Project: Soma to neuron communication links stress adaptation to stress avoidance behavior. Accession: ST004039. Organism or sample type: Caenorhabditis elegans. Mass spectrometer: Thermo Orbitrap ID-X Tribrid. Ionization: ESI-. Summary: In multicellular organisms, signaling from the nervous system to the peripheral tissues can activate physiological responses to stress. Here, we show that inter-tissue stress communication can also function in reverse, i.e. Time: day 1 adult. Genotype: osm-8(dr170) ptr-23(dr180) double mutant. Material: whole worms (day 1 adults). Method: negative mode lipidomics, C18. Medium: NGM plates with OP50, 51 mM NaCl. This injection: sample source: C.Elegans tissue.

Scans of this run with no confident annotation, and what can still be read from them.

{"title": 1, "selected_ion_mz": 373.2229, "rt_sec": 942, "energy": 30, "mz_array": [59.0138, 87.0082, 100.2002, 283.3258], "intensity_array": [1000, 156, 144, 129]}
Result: Ion formula probably C19H33O7-. The spectrum may be mixed.
Peak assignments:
- 59.0138 = C2H3O2-
- 87.0082 = C3H3O3-

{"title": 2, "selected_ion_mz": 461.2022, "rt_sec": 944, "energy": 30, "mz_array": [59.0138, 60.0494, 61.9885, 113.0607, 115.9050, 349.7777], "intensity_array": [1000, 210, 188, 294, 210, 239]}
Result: Ion formula C21H33O11-; adduct and structure open. A better scan would help confirm this. The spectrum may be mixed.
Peak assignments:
- 59.0138 = C2H3O2-
- 113.0607 = C6H9O2-

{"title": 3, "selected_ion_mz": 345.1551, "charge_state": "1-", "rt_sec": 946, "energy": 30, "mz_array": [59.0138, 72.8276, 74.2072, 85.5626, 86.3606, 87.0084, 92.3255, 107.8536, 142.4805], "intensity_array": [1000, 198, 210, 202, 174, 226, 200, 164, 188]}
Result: Ion formula C16H25O8-; adduct and structure open. Much of the strong signal is not assigned to this ion. The spectrum may be mixed.

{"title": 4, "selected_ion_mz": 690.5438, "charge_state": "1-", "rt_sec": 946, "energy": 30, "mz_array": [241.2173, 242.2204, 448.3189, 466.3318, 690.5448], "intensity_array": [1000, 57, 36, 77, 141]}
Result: Likely the lipid PE O-33:0 (C38H78NO7P, [M-H]-).
Peak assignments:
- 241.2173 = C15H29O2-
- 690.5448 = C38H77NO7P- (precursor)

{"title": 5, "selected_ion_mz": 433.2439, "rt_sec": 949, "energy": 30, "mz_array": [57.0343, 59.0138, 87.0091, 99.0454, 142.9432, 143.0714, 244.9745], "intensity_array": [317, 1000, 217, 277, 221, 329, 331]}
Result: Ion formula probably C21H37O9-. The spectrum may be mixed.
Peak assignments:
- 57.0343 = C3H5O-
- 59.0138 = C2H3O2-
- 87.0091 = C3H3O3-
- 99.0454 = C5H7O2-
- 143.0714 = C7H11O3-

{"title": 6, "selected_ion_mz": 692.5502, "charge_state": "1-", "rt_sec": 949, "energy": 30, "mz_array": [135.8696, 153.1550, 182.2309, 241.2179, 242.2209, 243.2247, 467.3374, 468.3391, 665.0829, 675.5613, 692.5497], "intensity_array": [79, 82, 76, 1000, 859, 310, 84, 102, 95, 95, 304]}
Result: Ion formula probably C38H77NO7P-. The selected precursor is its M+2 isotope peak.

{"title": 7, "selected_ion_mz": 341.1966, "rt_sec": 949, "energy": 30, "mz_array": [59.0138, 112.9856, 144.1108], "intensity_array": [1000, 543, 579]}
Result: Ion formula probably C18H29O6-. The spectrum may be mixed.

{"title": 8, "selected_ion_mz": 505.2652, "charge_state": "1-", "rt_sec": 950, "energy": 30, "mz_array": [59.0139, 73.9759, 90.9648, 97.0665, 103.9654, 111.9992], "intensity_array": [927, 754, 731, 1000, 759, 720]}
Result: Ion formula probably C24H41O11-. This ion alone may not settle the call. Much of the strong signal is not assigned to this ion.

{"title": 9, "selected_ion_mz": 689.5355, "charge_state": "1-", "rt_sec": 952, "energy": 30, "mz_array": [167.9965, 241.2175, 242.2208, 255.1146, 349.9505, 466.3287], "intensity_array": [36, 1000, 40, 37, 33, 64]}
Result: Unassigned.

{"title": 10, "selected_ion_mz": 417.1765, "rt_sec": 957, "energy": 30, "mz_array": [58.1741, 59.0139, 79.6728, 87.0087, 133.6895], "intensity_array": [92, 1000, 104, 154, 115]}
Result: Ion formula C19H29O10-; adduct and structure open. The spectrum may be mixed.
Peak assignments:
- 59.0139 = C2H3O2-
- 87.0087 = C3H3O3-

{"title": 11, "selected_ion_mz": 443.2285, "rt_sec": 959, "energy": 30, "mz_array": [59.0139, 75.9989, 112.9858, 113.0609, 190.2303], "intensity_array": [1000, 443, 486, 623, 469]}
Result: Ion formula probably C22H35O9-. This ion alone may not settle the call. The spectrum may be mixed.
Peak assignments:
- 59.0139 = C2H3O2-
- 113.0609 = C6H9O2-

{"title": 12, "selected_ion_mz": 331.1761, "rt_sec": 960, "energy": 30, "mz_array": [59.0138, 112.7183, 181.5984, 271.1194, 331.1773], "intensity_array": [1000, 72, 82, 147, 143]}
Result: Ion formula C16H27O7-; adduct and structure open. A better scan would help confirm this. The spectrum may be mixed.
Peak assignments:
- 59.0138 = C2H3O2-
- 271.1194 = C13H19O6- loss of C3H8O
- 331.1773 = C16H27O7- (precursor)

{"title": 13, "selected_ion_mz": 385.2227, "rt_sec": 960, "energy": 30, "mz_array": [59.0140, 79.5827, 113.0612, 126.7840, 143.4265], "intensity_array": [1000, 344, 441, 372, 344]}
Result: Ion formula probably C20H33O7-. The spectrum may be mixed.
Peak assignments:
- 59.0140 = C2H3O2-
- 113.0612 = C6H9O2-

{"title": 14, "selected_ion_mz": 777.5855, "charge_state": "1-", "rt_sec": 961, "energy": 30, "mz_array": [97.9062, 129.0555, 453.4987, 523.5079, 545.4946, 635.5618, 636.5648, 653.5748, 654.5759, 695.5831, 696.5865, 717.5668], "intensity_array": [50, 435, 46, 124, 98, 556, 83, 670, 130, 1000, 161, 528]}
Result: Precursor loses C2H4O2 to 717.5668.

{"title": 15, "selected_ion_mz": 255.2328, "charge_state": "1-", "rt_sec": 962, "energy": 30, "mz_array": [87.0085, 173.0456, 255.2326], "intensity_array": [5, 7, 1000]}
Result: Ion formula probably C16H31O2-. A better scan would help confirm this.

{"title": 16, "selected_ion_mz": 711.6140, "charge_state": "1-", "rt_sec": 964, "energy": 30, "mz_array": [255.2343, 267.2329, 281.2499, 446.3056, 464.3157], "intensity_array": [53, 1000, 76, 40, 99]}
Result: Formula candidates: C43H83O7- (39% of fragment height).

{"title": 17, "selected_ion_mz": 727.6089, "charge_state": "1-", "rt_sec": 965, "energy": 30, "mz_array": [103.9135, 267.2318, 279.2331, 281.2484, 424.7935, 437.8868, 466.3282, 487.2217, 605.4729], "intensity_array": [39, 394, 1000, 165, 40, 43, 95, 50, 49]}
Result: Ion formula probably C43H83O8-. This ion alone may not settle the call.
Peak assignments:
- 279.2331 = C18H31O2-
- 281.2484 = C18H33O2-

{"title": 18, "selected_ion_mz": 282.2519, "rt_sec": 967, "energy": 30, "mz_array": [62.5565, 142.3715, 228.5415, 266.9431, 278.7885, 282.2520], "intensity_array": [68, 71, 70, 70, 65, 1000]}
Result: Ion formula probably C18H33O2-. The selected precursor is its M+1 isotope peak.

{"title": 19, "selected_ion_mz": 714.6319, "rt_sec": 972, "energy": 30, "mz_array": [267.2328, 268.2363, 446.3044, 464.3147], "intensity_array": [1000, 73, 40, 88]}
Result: Formula candidates: C46H85NO2P- (50% of fragment height). The spectrum may be mixed.

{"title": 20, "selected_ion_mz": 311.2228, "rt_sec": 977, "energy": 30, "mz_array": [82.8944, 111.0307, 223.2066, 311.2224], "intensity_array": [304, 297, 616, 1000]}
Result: Ion formula probably C18H31O4-. A better scan would help confirm this. The spectrum may be mixed.
Peak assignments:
- 223.2066 = C15H27O- loss of C3H4O3
- 311.2224 = C18H31O4- (precursor)

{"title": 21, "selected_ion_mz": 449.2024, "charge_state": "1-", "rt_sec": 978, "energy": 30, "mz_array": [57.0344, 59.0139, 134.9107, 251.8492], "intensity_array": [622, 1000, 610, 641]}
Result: Ion formula probably C20H33O11-. The spectrum may be mixed.
Peak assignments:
- 57.0344 = C3H5O-
- 59.0139 = C2H3O2-

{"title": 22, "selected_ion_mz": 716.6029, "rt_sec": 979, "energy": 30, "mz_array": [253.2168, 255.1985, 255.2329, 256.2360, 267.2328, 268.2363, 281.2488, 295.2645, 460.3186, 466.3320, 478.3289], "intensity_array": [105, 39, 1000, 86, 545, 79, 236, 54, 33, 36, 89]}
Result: Formula candidates: C41H82NO8- (57% of fragment height). Top candidate: [M+CH3COO]- of C39H79NO6. If C41H82NO8-: assigned ions: 295.2645 C19H35O2-, 281.2488 C18H33O2-, 267.2328 C17H31O2-, 255.2329 C16H31O2-, 253.2168 C16H29O2-. The spectrum may be mixed.

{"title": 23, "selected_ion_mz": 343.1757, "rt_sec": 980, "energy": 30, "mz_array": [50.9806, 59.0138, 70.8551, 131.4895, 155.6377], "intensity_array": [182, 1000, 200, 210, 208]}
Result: Ion formula C17H27O7-; adduct and structure open. A better scan would help confirm this. The spectrum may be mixed.
Peak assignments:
- 59.0138 = C2H3O2-

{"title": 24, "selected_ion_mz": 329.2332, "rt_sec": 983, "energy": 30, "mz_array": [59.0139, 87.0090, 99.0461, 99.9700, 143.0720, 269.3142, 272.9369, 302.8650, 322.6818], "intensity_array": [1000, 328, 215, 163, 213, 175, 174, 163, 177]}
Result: Not annotated. The spectrum may be mixed.

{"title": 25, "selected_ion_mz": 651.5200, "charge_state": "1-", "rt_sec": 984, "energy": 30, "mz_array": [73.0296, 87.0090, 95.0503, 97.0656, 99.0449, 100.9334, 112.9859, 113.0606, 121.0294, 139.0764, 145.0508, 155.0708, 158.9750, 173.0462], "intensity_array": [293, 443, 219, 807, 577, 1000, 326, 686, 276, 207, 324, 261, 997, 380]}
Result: No annotation.

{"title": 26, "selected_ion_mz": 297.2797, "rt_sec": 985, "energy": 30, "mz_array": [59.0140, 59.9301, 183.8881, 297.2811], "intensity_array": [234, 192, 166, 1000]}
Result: Ion formula probably C19H37O2-. The spectrum may be mixed.

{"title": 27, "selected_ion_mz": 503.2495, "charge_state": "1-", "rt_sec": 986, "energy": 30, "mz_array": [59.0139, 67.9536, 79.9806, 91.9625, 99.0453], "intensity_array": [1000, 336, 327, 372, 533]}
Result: Ion formula probably C24H39O11-. This ion alone may not settle the call. The spectrum may be mixed.
Peak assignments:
- 59.0139 = C2H3O2-
- 99.0453 = C5H7O2-

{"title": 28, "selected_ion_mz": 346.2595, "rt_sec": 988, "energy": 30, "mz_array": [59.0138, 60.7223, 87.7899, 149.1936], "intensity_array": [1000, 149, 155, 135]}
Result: Ion formula C18H36NO5-; adduct and structure open. A better scan would help confirm this. The spectrum may be mixed.
Peak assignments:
- 59.0138 = C2H3O2-

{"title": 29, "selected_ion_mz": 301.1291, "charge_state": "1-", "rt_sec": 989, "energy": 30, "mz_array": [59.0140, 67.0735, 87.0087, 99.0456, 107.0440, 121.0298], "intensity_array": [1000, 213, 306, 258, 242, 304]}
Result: Ion formula probably C14H21O7-. The spectrum may be mixed.
Peak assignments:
- 59.0140 = C2H3O2-
- 87.0087 = C3H3O3-
- 99.0456 = C5H7O2-
- 121.0298 = C7H5O2-
